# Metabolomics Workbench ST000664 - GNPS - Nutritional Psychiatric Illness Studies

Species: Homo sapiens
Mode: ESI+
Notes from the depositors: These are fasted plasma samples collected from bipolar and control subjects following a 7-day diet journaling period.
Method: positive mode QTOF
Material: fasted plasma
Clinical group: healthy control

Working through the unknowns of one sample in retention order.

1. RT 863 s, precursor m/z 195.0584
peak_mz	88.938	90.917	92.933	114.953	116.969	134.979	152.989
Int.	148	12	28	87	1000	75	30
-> Likely inorganic or metal-containing ion. Estimated probability 0.80.

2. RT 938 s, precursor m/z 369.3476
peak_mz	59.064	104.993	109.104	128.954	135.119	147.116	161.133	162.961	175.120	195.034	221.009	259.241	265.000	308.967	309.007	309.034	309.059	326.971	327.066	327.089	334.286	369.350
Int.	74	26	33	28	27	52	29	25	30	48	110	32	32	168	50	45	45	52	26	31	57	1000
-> Small ions: 161.133 C12H17+.

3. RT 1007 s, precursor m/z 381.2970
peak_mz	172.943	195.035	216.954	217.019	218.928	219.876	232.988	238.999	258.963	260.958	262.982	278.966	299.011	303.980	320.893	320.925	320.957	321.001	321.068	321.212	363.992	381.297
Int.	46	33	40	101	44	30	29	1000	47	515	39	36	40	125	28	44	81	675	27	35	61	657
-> Tentative composition C21H42NaO4+. This ion alone may not settle the call. Much of the strong signal is not assigned to this ion.

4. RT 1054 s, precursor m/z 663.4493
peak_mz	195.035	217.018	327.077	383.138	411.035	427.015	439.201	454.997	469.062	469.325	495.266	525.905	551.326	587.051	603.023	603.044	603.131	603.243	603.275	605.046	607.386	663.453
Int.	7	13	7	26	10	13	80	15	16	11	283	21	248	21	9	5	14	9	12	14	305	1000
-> Tentative composition C42H64O4P+. This spectrum alone may not be enough to confirm it. Estimated probability 0.53.
Peak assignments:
  m/z 495.266 C30H40O4P+ (loss of C12H24)
  m/z 551.326 C34H48O4P+ (loss of C8H16)
  m/z 663.453 C42H64O4P+ (precursor)

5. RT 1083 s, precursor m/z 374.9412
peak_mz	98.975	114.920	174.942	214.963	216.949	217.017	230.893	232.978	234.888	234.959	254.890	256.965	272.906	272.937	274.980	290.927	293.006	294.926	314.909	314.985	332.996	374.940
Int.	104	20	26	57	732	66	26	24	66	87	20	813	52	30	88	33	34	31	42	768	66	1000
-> Likely inorganic or metal-containing ion. Estimated probability 0.80.

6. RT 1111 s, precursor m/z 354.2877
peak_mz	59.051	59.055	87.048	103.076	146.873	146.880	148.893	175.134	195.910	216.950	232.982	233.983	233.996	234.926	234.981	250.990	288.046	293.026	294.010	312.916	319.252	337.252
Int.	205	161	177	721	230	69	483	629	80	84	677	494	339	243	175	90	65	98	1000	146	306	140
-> Neutral losses: H2O + NH3 to 319.252.

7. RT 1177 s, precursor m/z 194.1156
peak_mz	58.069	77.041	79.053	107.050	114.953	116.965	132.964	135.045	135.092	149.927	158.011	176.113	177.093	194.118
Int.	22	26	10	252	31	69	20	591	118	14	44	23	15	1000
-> Candidate ion formulas, none certain: C11H16NO2+, score 0.32.
